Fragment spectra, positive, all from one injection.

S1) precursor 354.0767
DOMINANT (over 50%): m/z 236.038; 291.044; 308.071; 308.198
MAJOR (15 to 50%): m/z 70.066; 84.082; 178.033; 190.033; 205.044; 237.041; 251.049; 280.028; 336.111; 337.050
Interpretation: C14H16N3O6S+; most likely C14H15N3O6S as [M+H]+. No structure assigned. Class: Carboxylic acids and derivatives. Retention 9.2 min.
Assigned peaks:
70.066 C4H8N+
84.082 C5H10N+
178.033 C9H8NOS+
190.033 C10H8NOS+
205.044 C10H9N2OS+
236.038 C11H10NO3S+
237.041 C11H9O6+
251.049 C11H11N2O3S+
280.028 C12H10NO5S+ (C2H6N2O lost)
291.044 C13H11N2O4S+ (CH5NO2 lost)
308.071 C13H14N3O4S+ (CH2O2 lost)
337.050 C14H13N2O6S+ (NH3 lost)

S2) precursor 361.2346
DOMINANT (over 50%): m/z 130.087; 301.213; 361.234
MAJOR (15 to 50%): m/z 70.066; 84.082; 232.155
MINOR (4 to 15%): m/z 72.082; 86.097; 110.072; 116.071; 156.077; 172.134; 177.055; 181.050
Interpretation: C17H33N2O6+; most likely C17H32N2O6 as [M+H]+. No structure assigned. Retention 8.8 min.
Assigned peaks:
70.066 C4H8N+
72.082 C4H10N+
84.082 C5H10N+
86.097 C5H12N+
116.071 C5H10NO2+
130.087 C6H12NO2+
172.134 C9H18NO2+
177.055 C10H9O3+
181.050 C9H9O4+
232.155 C11H22NO4+
301.213 C15H29N2O4+ (C2H4O2 lost)
361.234 C17H33N2O6+ (precursor)

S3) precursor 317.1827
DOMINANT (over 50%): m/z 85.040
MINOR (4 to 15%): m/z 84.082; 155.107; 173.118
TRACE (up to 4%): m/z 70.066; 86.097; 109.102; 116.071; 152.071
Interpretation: Ion formula probably C13H25N4O5+. This spectrum alone may not be enough to confirm it. Retention 9.2 min.
Assigned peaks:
84.082 C5H10N+
85.040 C3H5N2O+
155.107 C9H15O2+
173.118 C9H17O3+

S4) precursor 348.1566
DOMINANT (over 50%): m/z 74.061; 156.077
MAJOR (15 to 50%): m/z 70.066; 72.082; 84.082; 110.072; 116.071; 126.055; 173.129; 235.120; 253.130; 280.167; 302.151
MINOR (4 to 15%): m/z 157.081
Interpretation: Ion formula probably C17H22N3O5+. Another ion of the same compound would help confirm this. Retention 9.0 min.
Assigned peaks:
70.066 C4H8N+
72.082 C4H10N+
74.061 C3H8NO+
84.082 C5H10N+
110.072 C5H8N3+
116.071 C5H10NO2+
126.055 C6H8NO2+
156.077 C6H10N3O2+
173.129 C8H17N2O2+
302.151 C16H20N3O3+ (CH2O2 lost)

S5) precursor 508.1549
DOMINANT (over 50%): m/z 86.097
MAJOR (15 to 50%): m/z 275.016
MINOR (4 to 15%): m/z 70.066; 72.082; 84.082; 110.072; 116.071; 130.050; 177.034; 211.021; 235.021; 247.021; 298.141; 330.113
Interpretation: Tentative formulas, best first: C26H26N3O6S+, score 0.13. Small ions: 130.050 C5H8NO3+, 116.071 C5H10NO2+, 110.072 C5H8N3+, 86.097 C5H12N+, 84.082 C5H10N+, 72.082 C4H10N+, 70.066 C4H8N+. Often a marker: 86.097 (leucine or isoleucine immonium); isomers are possible. Retention 9.0 min.

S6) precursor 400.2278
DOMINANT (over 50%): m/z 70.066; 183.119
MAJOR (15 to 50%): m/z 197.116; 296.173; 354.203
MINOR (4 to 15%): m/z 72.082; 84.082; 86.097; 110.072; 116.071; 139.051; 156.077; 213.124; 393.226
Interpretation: Small ions: 156.077 C6H10N3O2+, 139.051 C6H7N2O2+, 116.071 C5H10NO2+, 110.072 C5H8N3+, 86.097 C5H12N+, 84.082 C5H10N+, 72.082 C4H10N+, 70.066 C4H8N+. Often a marker: 70.066 (proline immonium); isomers are possible. Retention 9.0 min.

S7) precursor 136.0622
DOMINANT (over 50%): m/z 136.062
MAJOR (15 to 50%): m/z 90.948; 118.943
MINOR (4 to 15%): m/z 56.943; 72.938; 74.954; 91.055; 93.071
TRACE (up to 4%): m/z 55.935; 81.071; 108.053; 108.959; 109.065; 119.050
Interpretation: Ion formula probably C5H6N5+. May be an in-source fragment. Retention 9.2 min.

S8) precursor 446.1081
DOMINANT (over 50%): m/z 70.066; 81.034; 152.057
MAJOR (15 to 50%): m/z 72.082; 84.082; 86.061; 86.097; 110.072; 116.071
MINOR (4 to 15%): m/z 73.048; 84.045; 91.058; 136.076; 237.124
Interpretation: Small ions: 136.076 C8H10NO+, 116.071 C5H10NO2+, 110.072 C5H8N3+, 86.097 C5H12N+, 86.061 C4H8NO+, 84.082 C5H10N+, 84.045 C4H6NO+, 81.034 C5H5O+, 72.082 C4H10N+, 70.066 C4H8N+. Often a marker: 110.072 (histidine immonium), 84.082 (lysine or pipecolate immonium), 70.066 (proline immonium); isomers are possible. Retention 9.0 min.

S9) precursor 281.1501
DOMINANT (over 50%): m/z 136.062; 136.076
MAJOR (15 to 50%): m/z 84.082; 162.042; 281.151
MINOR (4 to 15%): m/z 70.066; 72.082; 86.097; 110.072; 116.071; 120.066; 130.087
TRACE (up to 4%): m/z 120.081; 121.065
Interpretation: [M+H]+ of C14H20N2O4; a weak lead is Tyrosyl-Valine, CC(C)C(NC(=O)C(N)Cc1ccc(O)cc1)C(=O)O or something close to it. Class: Carboxylic acids and derivatives. Retention 9.2 min.
Assigned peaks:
70.066 C4H8N+
72.082 C4H10N+
84.082 C5H10N+
86.097 C5H12N+
116.071 C5H10NO2+
120.066 C4H10NO3+
130.087 C6H12NO2+
136.076 C8H10NO+
281.151 C14H21N2O4+ (precursor)
Candidates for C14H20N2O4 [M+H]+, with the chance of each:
Tyrosyl-Valine, CC(C)C(NC(=O)C(N)Cc1ccc(O)cc1)C(=O)O, p=52%
none of these, p=48%

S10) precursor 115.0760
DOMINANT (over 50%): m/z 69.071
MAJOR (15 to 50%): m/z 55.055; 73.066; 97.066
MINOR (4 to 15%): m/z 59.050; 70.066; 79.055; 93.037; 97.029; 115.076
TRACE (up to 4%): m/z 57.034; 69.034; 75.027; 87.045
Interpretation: Losses from the precursor: H2O to 97.066, C2H2O to 73.066, CH2O2 to 69.071, C2H4O2 to 55.055. Small ions: 97.066 C6H9O+, 73.066 C4H9O+, 70.066 C4H8N+, 69.071 C5H9+, 59.050 C3H7O+, 55.055 C4H7+. Retention 8.8 min.

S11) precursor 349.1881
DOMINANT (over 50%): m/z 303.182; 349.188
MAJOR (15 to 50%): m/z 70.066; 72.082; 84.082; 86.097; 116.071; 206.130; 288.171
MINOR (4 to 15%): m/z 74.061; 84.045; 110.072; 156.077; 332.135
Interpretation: Tentative formulas, best first: C17H25N4O4+, score 0.71. Top candidate: [M+H]+ of C17H24N4O4. Under C17H25N4O4+: assigned ions: 303.182 C16H23N4O2+, 288.171 C16H22N3O2+, 206.130 C11H16N3O+, 156.077 C6H10N3O2+, 116.071 C5H10NO2+, 110.072 C5H8N3+, 86.097 C5H12N+, 84.082 C5H10N+, 84.045 C4H6NO+, 74.061 C3H8NO+, 72.082 C4H10N+, 70.066 C4H8N+. Losses from the precursor: CH2O2 to 303.182. Retention 9.2 min.

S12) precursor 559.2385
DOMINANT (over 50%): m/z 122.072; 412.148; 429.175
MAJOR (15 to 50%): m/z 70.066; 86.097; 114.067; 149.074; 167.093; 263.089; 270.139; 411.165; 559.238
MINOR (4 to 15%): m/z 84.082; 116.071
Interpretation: C23H39N6O6S2+; most likely C23H38N6O6S2 as [M+H]+. No structure assigned. Retention 9.0 min.
Assigned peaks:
70.066 C4H8N+
84.082 C5H10N+
86.097 C5H12N+
114.067 C4H8N3O+
122.072 C6H8N3+
167.093 C7H11N4O+
412.148 C17H26N5O3S2+
429.175 C17H29N6O3S2+
559.238 C23H39N6O6S2+ (precursor)
Candidates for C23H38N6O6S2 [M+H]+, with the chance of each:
CC(=C(CCO)SSCCNC(=O)CCNC(=O)C(O)C(C)(C)CO)N(C=O)Cc1cnc(C)nc1N (in silico), p=10%
none of these, p=90%

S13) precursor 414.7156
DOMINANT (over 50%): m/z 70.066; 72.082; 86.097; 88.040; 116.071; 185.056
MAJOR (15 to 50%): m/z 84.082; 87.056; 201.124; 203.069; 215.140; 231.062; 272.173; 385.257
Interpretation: Small ions: 116.071 C5H10NO2+, 88.040 C3H6NO2+, 87.056 C3H7N2O+, 86.097 C5H12N+, 84.082 C5H10N+, 72.082 C4H10N+, 70.066 C4H8N+. Often a marker: 86.097 (leucine or isoleucine immonium), 84.082 (lysine or pipecolate immonium), 70.066 (proline immonium); isomers are possible. Retention 9.0 min.

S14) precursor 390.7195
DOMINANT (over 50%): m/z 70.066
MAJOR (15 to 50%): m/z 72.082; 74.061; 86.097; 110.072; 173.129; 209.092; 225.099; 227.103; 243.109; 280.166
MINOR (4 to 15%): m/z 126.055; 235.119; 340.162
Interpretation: Small ions: 110.072 C5H8N3+, 86.097 C5H12N+, 74.061 C3H8NO+, 72.082 C4H10N+, 70.066 C4H8N+. Often a marker: 110.072 (histidine immonium), 86.097 (leucine or isoleucine immonium), 70.066 (proline immonium); isomers are possible. Retention 9.1 min.

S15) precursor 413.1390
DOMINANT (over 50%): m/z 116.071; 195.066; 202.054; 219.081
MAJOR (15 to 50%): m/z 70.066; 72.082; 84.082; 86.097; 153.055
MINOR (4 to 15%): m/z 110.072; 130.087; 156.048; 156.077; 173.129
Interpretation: Tentative formulas, best first: C18H25N2O7S+, score 0.36. Small ions: 156.077 C6H10N3O2+, 130.087 C6H12NO2+, 116.071 C5H10NO2+, 110.072 C5H8N3+, 86.097 C5H12N+, 84.082 C5H10N+, 72.082 C4H10N+, 70.066 C4H8N+. Often a marker: 84.082 (lysine or pipecolate immonium), 70.066 (proline immonium); isomers are possible. Retention 8.9 min.

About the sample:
Sample origin: Mus musculus
MS platform: Q-Exactive
Study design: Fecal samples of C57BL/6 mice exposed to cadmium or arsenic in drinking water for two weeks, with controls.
Sample metadata: strain: C57BL/6; material: feces; medium: drinking water; method: nanoLC Q-Exactive positive DDA; time: 2 weeks exposure
Data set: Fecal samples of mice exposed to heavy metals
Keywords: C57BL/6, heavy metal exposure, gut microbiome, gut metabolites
